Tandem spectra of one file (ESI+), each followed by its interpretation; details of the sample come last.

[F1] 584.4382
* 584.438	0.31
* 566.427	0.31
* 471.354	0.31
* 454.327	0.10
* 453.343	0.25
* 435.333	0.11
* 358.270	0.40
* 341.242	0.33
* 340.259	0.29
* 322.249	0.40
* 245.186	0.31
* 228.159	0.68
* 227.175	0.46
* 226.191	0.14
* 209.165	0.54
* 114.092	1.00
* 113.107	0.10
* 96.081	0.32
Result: Small ions: 114.092 C6H12NO+, 113.107 C6H13N2+, 96.081 C6H10N+. No confident formula. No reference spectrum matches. Eluted at 111 s.

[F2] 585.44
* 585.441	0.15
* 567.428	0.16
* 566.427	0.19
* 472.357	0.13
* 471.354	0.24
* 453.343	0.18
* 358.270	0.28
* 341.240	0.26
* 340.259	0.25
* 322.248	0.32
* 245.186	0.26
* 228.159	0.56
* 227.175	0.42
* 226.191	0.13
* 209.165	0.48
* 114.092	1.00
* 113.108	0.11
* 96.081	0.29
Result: Tentatively NCCCCCC(=O)NCCCCCC(=O)NCCCCCC(=O)NCCCCCC(=O)NCCCCCC(=O)O (C30H57N5O6, [M+H]+). The selected precursor is its M+1 isotope peak. (p = 0.61). Eluted at 112 s.

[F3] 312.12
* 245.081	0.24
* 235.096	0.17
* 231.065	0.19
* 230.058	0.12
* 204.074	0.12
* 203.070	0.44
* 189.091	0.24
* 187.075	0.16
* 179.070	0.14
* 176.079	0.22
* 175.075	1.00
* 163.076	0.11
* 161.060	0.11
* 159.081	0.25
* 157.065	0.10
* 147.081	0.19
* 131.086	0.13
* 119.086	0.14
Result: Probably not a sample metabolite as such: calcium adduct ion, CaC9H24N2O7+. (p = 0.51). Eluted at 112 s.

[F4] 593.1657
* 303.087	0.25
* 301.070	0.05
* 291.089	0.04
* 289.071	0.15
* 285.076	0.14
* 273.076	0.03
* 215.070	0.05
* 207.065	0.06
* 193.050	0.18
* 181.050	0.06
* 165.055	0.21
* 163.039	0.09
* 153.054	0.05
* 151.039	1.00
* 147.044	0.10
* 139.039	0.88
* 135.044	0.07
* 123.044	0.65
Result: Small ions: 139.039 C7H7O3+, 123.044 C7H7O2+. No confident formula. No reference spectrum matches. Eluted at 113 s.

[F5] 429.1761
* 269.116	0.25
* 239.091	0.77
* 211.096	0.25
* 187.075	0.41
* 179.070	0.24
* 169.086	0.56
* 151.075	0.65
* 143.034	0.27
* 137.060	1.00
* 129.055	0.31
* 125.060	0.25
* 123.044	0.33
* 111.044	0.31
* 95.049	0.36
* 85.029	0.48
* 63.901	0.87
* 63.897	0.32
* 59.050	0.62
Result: Small ions: 169.086 C9H13O3+, 129.055 C6H9O3+, 125.060 C7H9O2+, 123.044 C7H7O2+, 111.044 C6H7O2+, 95.049 C6H7O+, 85.029 C4H5O2+. No confident formula. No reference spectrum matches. Eluted at 113 s.

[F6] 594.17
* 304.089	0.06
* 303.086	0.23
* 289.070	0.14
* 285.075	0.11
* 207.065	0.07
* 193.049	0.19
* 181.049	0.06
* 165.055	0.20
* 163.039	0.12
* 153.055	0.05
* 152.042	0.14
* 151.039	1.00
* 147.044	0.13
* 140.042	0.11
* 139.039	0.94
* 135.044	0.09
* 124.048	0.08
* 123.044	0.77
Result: Ion formula probably C31H29O12+. The selected precursor is its M+1 isotope peak. (p = 0.75). Eluted at 113 s.

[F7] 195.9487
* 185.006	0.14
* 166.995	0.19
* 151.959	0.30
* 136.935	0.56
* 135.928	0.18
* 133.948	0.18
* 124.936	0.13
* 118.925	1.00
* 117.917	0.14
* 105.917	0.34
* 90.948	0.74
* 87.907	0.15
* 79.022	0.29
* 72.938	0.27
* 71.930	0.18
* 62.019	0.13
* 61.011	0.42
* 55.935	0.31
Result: Likely inorganic or metal-containing ion. (p = 0.80). Eluted at 114 s.

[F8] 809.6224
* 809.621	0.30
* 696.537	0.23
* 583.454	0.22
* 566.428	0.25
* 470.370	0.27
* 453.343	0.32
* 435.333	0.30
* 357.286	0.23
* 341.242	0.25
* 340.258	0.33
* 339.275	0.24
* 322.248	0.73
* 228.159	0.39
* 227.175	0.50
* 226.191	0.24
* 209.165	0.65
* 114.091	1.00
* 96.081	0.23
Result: Small ions: 114.091 C6H12NO+, 96.081 C6H10N+. No confident formula. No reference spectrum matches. Eluted at 116 s.

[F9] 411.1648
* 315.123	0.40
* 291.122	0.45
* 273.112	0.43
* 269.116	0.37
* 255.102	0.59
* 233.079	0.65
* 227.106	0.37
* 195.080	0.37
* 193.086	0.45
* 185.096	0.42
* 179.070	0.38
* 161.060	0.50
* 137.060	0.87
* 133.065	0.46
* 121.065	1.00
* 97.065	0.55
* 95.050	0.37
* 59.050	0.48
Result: Small ions: 121.065 C8H9O+, 97.065 C6H9O+, 95.050 C6H7O+, 59.050 C3H7O+. No confident formula. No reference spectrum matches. Eluted at 116 s.

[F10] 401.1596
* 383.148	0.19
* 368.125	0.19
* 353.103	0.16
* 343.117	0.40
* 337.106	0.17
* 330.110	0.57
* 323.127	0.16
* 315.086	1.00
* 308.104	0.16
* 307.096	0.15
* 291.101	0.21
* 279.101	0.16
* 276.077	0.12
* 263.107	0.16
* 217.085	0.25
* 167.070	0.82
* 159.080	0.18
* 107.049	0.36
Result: Small ions: 107.049 C7H7O+. No confident formula. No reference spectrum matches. Eluted at 118 s.

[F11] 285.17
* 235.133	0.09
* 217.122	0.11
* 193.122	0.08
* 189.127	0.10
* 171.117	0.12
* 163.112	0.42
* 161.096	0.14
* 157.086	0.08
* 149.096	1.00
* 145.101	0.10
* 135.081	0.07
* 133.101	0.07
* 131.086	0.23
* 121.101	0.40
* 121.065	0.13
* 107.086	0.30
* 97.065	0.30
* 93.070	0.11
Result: Small ions: 163.112 C11H15O+, 157.086 C8H13O3+, 149.096 C10H13O+, 135.081 C9H11O+, 133.101 C10H13+, 121.101 C9H13+, 121.065 C8H9O+, 107.086 C8H11+, 97.065 C6H9O+, 93.070 C7H9+. No confident formula. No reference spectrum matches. Eluted at 118 s.

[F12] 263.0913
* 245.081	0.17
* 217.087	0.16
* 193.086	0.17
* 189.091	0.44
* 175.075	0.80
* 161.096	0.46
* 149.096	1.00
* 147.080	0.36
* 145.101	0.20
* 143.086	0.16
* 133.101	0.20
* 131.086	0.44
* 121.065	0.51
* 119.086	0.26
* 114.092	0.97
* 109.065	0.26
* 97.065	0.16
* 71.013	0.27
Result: Small ions: 149.096 C10H13O+, 145.101 C11H13+, 143.086 C11H11+, 133.101 C10H13+, 131.086 C10H11+, 121.065 C8H9O+, 119.086 C9H11+, 114.092 C6H12NO+, 109.065 C7H9O+, 97.065 C6H9O+, 71.013 C3H3O2+. No confident formula. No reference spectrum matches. Eluted at 119 s.

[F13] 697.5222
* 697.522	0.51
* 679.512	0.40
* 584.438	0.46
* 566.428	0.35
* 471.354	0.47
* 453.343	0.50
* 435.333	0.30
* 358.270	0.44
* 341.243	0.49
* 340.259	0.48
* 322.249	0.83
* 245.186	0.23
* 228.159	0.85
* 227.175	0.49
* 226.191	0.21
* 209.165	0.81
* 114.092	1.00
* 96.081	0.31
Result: Small ions: 114.092 C6H12NO+, 96.081 C6H10N+. No confident formula. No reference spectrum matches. Eluted at 120 s.

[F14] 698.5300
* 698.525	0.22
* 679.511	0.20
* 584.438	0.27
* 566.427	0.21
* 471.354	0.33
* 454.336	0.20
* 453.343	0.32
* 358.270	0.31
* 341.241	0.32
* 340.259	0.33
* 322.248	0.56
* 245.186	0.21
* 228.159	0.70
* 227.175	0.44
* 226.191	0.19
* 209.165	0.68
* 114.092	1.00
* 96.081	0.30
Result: Small ions: 114.092 C6H12NO+, 96.081 C6H10N+. No confident formula. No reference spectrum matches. Eluted at 120 s.

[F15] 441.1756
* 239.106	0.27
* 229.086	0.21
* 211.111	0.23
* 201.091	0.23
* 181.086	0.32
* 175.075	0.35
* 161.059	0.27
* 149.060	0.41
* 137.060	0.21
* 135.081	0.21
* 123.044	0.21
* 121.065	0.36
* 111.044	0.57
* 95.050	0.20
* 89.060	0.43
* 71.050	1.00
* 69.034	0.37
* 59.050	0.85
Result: Small ions: 137.060 C8H9O2+, 135.081 C9H11O+, 123.044 C7H7O2+, 121.065 C8H9O+, 111.044 C6H7O2+, 95.050 C6H7O+, 89.060 C4H9O2+, 71.050 C4H7O+, 69.034 C4H5O+. Possible markers: 89.060 (polyethylene glycol unit). No confident formula. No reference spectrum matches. Eluted at 121 s.

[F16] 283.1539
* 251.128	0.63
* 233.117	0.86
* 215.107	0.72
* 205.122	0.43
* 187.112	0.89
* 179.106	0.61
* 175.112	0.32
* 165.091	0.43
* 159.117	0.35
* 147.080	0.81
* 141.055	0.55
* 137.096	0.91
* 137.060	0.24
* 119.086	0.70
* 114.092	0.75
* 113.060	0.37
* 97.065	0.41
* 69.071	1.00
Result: Small ions: 159.117 C12H15+, 141.055 C7H9O3+, 137.096 C9H13O+, 137.060 C8H9O2+, 119.086 C9H11+, 114.092 C6H12NO+, 113.060 C6H9O2+, 97.065 C6H9O+, 69.071 C5H9+. No confident formula. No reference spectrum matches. Eluted at 121 s.

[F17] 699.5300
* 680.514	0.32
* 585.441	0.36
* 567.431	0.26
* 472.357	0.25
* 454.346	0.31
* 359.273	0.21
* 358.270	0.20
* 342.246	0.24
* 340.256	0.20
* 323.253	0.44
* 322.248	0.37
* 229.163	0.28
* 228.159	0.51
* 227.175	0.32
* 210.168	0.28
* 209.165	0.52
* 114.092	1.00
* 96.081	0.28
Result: Small ions: 114.092 C6H12NO+, 96.081 C6H10N+. No confident formula. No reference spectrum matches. Eluted at 121 s.

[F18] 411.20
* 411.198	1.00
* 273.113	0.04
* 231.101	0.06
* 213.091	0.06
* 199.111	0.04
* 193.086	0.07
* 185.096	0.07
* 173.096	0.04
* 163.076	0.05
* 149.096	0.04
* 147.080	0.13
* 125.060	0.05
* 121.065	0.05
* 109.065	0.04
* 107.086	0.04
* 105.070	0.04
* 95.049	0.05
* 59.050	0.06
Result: Small ions: 149.096 C10H13O+, 147.080 C10H11O+, 125.060 C7H9O2+, 121.065 C8H9O+, 109.065 C7H9O+, 107.086 C8H11+, 105.070 C8H9+, 95.049 C6H7O+, 59.050 C3H7O+. No confident formula. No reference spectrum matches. Eluted at 123 s.

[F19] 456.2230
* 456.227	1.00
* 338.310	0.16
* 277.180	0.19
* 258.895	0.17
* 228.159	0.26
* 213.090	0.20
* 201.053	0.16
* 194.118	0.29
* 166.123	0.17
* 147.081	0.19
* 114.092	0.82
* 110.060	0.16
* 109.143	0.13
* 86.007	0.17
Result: Small ions: 166.123 C10H16NO+, 114.092 C6H12NO+, 110.060 C6H8NO+. No confident formula. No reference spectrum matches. Eluted at 124 s.

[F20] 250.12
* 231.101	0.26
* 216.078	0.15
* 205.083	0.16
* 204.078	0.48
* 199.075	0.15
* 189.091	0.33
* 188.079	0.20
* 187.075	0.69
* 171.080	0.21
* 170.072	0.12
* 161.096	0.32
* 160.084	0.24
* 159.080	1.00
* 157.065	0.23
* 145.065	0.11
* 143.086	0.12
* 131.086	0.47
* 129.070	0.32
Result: Small ions: 143.086 C11H11+, 131.086 C10H11+, 129.070 C10H9+. No confident formula. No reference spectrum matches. Eluted at 125 s.

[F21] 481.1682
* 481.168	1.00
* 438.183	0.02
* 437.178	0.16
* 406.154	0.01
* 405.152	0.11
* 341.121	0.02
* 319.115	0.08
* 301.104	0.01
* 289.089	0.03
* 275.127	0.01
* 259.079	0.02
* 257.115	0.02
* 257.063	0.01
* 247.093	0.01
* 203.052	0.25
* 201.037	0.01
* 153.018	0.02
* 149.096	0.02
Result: Small ions: 149.096 C10H13O+. No confident formula. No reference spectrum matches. Eluted at 126 s.

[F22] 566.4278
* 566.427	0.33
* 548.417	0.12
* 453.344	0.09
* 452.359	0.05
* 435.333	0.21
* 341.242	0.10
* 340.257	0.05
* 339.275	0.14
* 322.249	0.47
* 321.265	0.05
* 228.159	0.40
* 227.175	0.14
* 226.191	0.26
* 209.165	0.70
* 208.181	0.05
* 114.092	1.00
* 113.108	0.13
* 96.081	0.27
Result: Small ions: 114.092 C6H12NO+, 113.108 C6H13N2+, 96.081 C6H10N+. No confident formula. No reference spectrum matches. Eluted at 127 s.

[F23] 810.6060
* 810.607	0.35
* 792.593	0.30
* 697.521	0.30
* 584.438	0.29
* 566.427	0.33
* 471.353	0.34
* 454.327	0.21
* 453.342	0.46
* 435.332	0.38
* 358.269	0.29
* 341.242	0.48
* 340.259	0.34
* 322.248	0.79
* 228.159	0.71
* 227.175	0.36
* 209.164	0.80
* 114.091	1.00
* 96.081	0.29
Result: Small ions: 114.091 C6H12NO+, 96.081 C6H10N+. No confident formula. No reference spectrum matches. Eluted at 128 s.

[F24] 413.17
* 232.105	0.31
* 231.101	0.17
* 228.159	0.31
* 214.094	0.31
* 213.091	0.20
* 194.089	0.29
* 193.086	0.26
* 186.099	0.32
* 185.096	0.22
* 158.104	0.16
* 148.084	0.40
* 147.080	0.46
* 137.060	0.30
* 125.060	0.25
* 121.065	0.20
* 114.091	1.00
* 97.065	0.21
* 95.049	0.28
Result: Small ions: 147.080 C10H11O+, 125.060 C7H9O2+, 121.065 C8H9O+, 114.091 C6H12NO+, 97.065 C6H9O+, 95.049 C6H7O+. No confident formula. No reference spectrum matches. Eluted at 128 s.

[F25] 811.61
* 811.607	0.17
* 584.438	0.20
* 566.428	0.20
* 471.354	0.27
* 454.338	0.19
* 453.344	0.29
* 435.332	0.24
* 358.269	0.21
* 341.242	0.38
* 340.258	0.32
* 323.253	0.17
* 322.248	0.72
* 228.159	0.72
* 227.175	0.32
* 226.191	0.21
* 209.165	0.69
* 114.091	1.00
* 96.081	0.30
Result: Likely formula C42H79N7O8 ([M+H]+, ion C42H80N7O8+). The selected precursor is its M+1 isotope peak. (p = 0.71). Eluted at 128 s.

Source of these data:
Source: Euphorbiaceae
Mass spectrometer: Q-Exactive Plus
Preparation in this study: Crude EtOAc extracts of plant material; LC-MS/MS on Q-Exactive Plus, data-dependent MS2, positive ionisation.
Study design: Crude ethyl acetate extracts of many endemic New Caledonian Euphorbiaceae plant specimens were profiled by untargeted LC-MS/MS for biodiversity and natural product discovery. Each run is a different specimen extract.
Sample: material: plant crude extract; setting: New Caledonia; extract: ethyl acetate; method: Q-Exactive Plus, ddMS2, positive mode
Project: New Caledonian Euphorbiaceae part2
